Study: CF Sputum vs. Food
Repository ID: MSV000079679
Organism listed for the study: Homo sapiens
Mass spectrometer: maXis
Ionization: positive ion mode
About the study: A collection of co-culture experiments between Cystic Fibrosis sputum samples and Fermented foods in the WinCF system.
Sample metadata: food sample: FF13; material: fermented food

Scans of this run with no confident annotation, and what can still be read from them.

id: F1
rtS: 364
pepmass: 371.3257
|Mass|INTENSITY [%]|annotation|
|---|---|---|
|58.991|6||
|81.070|5|C6H9+|
|85.099|5||
|93.069|8|C7H9+|
|97.032|11||
|106.087|7|C4H12NO2+|
|107.049|7|C7H7O+|
|109.101|5|C8H13+|
|121.069|7||
|123.116|7|C9H15+|
|138.132|9||
|186.981|8||
|207.029|10||
|211.209|7||
|214.160|5||
|222.092|5||
|243.217|5||
|251.158|7||
|255.105|6||
|257.227|6|C19H29+|
|268.264|100|C17H34NO+|
|269.263|22||
|286.276|5|C17H36NO2+|
|299.000|6||
|313.089|9||
|347.847|8||
|352.325|7||
|356.213|6||
ID: Ion formula probably C21H43N2O3+.

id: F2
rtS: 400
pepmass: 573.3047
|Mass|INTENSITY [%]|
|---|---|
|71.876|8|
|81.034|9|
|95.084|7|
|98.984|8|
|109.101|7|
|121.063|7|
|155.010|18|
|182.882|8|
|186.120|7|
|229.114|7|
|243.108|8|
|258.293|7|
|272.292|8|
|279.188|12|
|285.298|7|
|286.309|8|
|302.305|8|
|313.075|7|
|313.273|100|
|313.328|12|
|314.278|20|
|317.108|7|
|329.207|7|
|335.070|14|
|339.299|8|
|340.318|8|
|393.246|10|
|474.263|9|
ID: Ion formula probably C25H50O12P+.

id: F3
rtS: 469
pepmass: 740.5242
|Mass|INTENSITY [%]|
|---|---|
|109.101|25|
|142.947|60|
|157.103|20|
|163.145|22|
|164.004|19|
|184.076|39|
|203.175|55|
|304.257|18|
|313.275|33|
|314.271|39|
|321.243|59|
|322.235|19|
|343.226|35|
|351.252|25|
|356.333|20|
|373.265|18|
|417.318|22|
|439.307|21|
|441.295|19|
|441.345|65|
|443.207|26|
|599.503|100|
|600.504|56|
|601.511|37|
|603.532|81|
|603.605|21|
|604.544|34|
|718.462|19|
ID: Ion formula probably C41H75NO8P+.

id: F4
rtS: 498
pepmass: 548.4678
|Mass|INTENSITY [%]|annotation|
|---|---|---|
|85.099|4||
|88.074|7||
|98.987|4||
|102.091|5|C5H12NO+|
|105.070|4||
|119.091|4||
|124.998|4||
|163.014|4||
|172.990|4||
|184.074|27||
|193.141|4||
|211.111|4||
|213.073|4||
|219.175|100|C15H23O+|
|220.179|21||
|220.227|4||
|242.099|4||
|249.147|4||
|264.264|8||
|270.280|93|C17H36NO+|
|271.284|17||
|289.297|5||
|293.206|6||
|319.236|4||
|546.046|4||
|546.581|4||
|546.706|4||
|548.469|96|C34H62NO4+ (precursor)|
ID: Ion formula probably C34H62NO4+.

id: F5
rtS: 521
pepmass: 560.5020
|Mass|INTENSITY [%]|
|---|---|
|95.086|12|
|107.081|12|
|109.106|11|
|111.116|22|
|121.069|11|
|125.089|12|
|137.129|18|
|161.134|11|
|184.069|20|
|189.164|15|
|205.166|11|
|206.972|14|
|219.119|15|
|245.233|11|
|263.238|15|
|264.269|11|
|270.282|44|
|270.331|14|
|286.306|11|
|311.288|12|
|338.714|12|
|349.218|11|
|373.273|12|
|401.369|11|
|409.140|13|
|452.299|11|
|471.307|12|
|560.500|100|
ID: By mass alone: 111.116 C8H15+, 107.081 C3H11N2O2+, 95.086 C7H11+.

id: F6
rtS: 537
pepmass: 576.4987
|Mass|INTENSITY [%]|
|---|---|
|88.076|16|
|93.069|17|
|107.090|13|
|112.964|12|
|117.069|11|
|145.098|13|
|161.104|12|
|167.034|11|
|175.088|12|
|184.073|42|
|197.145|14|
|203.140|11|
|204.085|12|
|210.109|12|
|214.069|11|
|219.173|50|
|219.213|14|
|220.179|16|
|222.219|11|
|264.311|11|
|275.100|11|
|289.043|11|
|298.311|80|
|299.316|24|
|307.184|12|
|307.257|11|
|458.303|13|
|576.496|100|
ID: By mass alone: 117.069 C9H9+, 93.069 C7H9+, 88.076 C4H10NO+.

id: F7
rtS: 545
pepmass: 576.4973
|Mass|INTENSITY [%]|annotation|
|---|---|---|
|88.075|7|C4H10NO+|
|101.060|4||
|104.105|8||
|161.137|4||
|163.114|4||
|173.024|4||
|184.072|26||
|203.137|4||
|219.174|59|C15H23O+|
|220.178|18||
|258.123|5||
|277.213|4||
|285.177|4||
|293.206|4||
|298.311|99|C19H40NO+|
|299.315|22||
|300.313|5||
|305.214|6||
|308.174|4||
|316.324|4||
|316.362|4||
|385.397|4||
|397.369|8|C25H49O3+|
|520.437|5|C32H58NO4+|
|562.420|5||
|574.393|4||
|574.543|4||
|576.498|100|C36H66NO4+ (precursor)|
ID: Ion formula probably C36H66NO4+. This scan alone may not settle the call.

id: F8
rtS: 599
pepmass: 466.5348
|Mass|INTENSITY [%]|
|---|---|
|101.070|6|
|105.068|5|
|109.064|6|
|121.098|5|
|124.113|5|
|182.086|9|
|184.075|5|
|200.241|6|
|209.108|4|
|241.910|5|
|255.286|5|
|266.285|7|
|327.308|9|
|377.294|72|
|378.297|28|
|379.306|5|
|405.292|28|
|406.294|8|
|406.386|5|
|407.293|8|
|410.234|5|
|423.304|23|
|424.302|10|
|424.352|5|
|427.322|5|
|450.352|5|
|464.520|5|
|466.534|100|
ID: Ion formula probably C32H68N+. Some main peaks are unassigned, so the spectrum may be mixed.

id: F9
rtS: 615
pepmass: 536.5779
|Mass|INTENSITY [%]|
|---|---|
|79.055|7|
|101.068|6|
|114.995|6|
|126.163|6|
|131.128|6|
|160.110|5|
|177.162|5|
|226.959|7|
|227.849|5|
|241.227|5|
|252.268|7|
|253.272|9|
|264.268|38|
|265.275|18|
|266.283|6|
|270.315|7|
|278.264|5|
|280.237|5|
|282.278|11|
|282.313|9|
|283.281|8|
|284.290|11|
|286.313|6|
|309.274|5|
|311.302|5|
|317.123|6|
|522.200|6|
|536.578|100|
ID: Ion formula probably C36H74NO+. This scan alone may not settle the call.

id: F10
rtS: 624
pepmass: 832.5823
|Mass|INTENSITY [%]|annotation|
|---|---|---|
|54.969|7||
|96.093|9||
|146.983|9|C4H4O4P+|
|166.101|6||
|172.082|6||
|184.074|100||
|185.076|18||
|191.149|6||
|192.184|6||
|228.207|6||
|341.299|6||
|386.386|6||
|479.347|5||
|570.198|6||
|647.507|13||
|649.508|13||
|650.529|6||
|651.534|7||
|655.836|7||
|671.501|7|C38H72O7P+|
|673.599|6||
|690.632|6||
|771.492|16||
|773.514|11|C45H74O8P+|
|775.520|7||
|829.530|6||
|830.564|23||
|832.584|17|C48H83NO8P+ (precursor)|
ID: Likely the lipid PC 40:7 (C48H82NO8P, [M+H]+).

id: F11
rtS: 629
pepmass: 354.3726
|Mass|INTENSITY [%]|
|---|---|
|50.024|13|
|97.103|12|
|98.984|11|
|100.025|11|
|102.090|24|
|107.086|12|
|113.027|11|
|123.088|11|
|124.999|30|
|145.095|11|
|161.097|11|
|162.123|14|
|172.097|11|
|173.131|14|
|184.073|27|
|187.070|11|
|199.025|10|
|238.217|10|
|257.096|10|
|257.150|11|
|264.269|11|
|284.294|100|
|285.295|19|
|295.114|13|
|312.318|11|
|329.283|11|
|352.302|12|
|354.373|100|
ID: Ion formula probably C23H48NO+. This scan alone may not settle the call. Some main peaks are unassigned, so the spectrum may be mixed.

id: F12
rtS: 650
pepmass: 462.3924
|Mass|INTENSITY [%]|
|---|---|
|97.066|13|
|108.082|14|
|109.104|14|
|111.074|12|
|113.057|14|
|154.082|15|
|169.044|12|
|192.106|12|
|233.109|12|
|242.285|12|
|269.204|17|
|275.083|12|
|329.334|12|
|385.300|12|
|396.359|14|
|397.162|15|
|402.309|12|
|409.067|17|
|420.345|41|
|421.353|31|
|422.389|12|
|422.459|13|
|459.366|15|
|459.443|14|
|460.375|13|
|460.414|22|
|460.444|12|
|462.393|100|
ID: Neutral losses: C3H6 to 420.345. By mass alone: 97.066 C6H9O+.

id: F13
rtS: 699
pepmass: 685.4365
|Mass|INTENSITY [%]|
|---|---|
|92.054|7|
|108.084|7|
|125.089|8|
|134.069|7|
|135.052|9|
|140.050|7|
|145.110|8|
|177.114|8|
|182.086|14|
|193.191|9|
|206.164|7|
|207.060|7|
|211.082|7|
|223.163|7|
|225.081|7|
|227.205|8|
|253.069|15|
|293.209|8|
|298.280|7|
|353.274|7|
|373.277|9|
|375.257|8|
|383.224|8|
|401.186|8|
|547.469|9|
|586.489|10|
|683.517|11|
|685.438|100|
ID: Ion formula probably C42H63NaO4P+. Another ion of the same compound would help confirm this.

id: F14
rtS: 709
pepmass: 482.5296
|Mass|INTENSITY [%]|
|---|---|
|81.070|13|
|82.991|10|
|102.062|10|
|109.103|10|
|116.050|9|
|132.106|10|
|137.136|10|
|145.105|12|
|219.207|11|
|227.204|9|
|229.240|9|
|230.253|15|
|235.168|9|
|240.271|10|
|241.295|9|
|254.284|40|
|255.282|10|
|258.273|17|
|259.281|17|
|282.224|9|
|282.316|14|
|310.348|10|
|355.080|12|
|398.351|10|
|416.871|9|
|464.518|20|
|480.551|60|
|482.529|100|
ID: Composition C32H68NO+; not identified further. This scan alone may not settle the call.

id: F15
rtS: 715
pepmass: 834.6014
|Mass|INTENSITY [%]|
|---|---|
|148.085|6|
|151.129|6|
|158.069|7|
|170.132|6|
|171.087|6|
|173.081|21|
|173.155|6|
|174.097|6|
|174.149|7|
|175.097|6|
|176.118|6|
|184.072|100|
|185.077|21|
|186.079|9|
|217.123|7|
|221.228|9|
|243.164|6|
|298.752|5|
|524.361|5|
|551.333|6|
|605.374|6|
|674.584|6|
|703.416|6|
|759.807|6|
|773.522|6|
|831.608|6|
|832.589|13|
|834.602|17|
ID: Composition C48H85NO8P+; not identified further.
